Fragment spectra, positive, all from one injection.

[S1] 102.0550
above 50% of base peak: 74.0240 [C2H4NO2+ (C2H4 lost)], 102.0551 [precursor] | 20-50%: 74.0604 [C3H8NO+ (CO lost)] | 5-20%: 84.0446 [C4H6NO+ (H2O lost)], 85.0286 [C4H5O2+ (NH3 lost)]
Identity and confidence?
Likely Homoserine lactone, NC1CCOC1=O (C4H7NO2, [M+H]+). Likely class: Carboxylic acids and derivatives. Estimated probability 0.76. Retention time: 1.0 min.
Candidates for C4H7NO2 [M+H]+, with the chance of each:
  Homoserine lactone, NC1CCOC1=O, p=0.76
  other, p=0.24

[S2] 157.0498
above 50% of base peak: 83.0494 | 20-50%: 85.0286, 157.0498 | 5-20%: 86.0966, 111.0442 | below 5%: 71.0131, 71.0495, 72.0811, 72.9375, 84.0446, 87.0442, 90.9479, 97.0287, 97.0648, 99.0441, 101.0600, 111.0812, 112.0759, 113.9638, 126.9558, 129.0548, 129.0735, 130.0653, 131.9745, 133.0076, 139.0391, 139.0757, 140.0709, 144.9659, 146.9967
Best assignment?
Precursor loses CH2O2 to 111.0442, C2H2O3 to 83.0494. Fragments with one fitting formula: 111.0442 C6H7O2+, 85.0286 C4H5O2+, 83.0494 C5H7O+. Retention time: 2.7 min.

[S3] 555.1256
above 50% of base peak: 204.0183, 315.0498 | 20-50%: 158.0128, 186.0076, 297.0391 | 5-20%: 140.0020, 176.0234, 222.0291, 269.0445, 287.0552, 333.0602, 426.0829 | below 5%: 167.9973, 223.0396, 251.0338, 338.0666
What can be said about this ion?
Precursor loses C5H7NO3 to 426.0829. Ranked ion formulas (unconfirmed): C18H29N4O12P2+ (100% of fragment height). Retention time: 2.9 min.

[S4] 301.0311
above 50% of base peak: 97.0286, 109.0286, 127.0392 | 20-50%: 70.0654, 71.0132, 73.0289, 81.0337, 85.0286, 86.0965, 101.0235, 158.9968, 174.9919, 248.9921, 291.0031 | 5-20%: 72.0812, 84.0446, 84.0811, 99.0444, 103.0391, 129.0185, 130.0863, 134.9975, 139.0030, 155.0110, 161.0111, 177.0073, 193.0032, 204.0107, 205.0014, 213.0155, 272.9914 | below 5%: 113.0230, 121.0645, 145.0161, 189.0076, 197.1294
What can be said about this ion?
Fragments with one fitting formula: 129.0185 C5H5O4+, 127.0392 C6H7O3+, 109.0286 C6H5O2+, 103.0391 C4H7O3+, 101.0235 C4H5O3+, 99.0444 C5H7O2+, 97.0286 C5H5O2+, 86.0965 C5H12N+, 85.0286 C4H5O2+, 84.0811 C5H10N+, 84.0446 C4H6NO+, 81.0337 C5H5O+, 73.0289 C3H5O2+, 72.0812 C4H10N+, 71.0132 C3H3O2+, 70.0654 C4H8N+. Possible markers: 86.0965 (leucine or isoleucine immonium), 70.0654 (proline immonium). Ranked ion formulas (unconfirmed): C11H13N2O4S2+ (75% of fragment height). Retention time: 3.6 min.

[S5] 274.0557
above 50% of base peak: 95.0493 [C6H7O+ (C4H5NO7 lost)], 122.0602 [C7H8NO+ (C3H4O7 lost)], 166.0502 [C8H8NO3+ (C2H4O5 lost)], 194.0451 [C9H8NO4+ (CH4O4 lost)] | 20-50%: 81.0338 [C5H5O+ (C5H7NO7 lost)], 86.0966, 96.0445 [C5H6NO+ (C5H6O7 lost)], 97.0286 [C5H5O2+ (C5H7NO6 lost)], 152.0345 [C7H6NO3+ (C3H6O5 lost)], 210.0401 [C9H8NO5+ (CH2O2 + H2O lost)], 212.0557 [C9H10NO5+ (CH2O3 lost)] | 5-20%: 70.0291 [C3H4NO+], 80.0499 [C5H6N+ (C5H6O8 lost)], 84.0447 [C4H6NO+ (C6H6O7 lost)], 88.0395 [C3H6NO2+ (C7H6O6 lost)], 98.9843, 108.0446 [C6H6NO+ (C4H6O7 lost)], 109.0649 [C7H9O+ (C3H3NO7 lost)], 120.0445 [C7H6NO+ (C3H6O7 lost)], 122.0239 [C6H4NO2+ (C4H8O6 lost)], 124.0395 [C6H6NO2+ (C4H6O6 lost)], 130.0501 [C5H8NO3+ (C5H4O5 lost)], 148.0393 [C8H6NO2+ (C2H6O6 lost)], 157.1337, 164.0345 [C8H6NO3+ (C2H6O5 lost)], 192.0662, 196.0605 [C9H10NO4+ (CH2O4 lost)], 208.0610, 238.0713, 274.0559 [precursor] | below 5%: 112.0393 [C5H6NO2+ (C5H6O6 lost)], 114.0548 [C5H8NO2+ (C5H4O6 lost)], 138.0550 [C7H8NO2+ (C3H4O6 lost)], 140.0343 [C6H6NO3+ (C4H6O5 lost)], 142.0502 [C6H8NO3+ (C4H4O5 lost)], 150.0554 [C8H8NO2+ (C2H4O6 lost)]
What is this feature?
Best ion formula, uncertain: C10H12NO8+. Estimated probability 0.50. Retention time: 3.7 min.

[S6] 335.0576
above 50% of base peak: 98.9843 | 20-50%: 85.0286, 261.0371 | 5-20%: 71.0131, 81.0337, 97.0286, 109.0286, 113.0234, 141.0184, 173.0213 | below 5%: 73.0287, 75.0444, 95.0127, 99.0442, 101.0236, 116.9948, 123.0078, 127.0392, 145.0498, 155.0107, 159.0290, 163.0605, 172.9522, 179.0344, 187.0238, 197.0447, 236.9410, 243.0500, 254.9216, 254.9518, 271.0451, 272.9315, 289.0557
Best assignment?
Fragments with one fitting formula: 113.0234 C5H5O3+, 109.0286 C6H5O2+, 97.0286 C5H5O2+, 85.0286 C4H5O2+, 81.0337 C5H5O+, 71.0131 C3H3O2+. Retention time: 3.7 min.

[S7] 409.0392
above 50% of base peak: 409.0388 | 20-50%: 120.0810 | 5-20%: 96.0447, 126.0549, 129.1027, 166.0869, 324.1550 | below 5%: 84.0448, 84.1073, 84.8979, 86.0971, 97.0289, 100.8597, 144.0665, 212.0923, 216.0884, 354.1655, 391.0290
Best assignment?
Precursor loses H2O to 391.0290. Ranked ion formulas (unconfirmed): C11H14N4O11P+ (66% of fragment height); C17H18BrN2O5+ (66% of fragment height). If right, neutral C11H13N4O11P, [M+H]+. Under C11H14N4O11P+: fragment formulas: 391.0290 C11H12N4O10P+, 212.0923 C10H14NO4+, 166.0869 C9H12NO2+, 144.0665 C6H10NO3+, 126.0549 C6H8NO2+, 120.0810 C8H10N+, 97.0289 C5H5O2+, 96.0447 C5H6NO+, 84.0448 C4H6NO+. Retention time: 3.8 min.

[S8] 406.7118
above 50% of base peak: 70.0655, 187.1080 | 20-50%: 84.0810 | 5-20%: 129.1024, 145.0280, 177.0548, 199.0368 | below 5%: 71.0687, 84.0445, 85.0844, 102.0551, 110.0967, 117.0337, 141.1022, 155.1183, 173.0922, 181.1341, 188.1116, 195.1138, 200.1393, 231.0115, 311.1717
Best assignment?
Fragments with one fitting formula: 129.1024 C6H13N2O+, 84.0810 C5H10N+, 70.0655 C4H8N+. Possible markers: 84.0810 (lysine or pipecolate immonium), 70.0655 (proline immonium). Retention time: 7.2 min.

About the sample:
Organism or sample type: Solanum lycopersicum
Mass spectrometer: Q Exactive
Material: Placenta
Method: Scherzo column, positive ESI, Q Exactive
Extract: methanol-water (1:1)
Project: Tomato Endophyte Positive Mode
Tags: Tomato, Endophyte
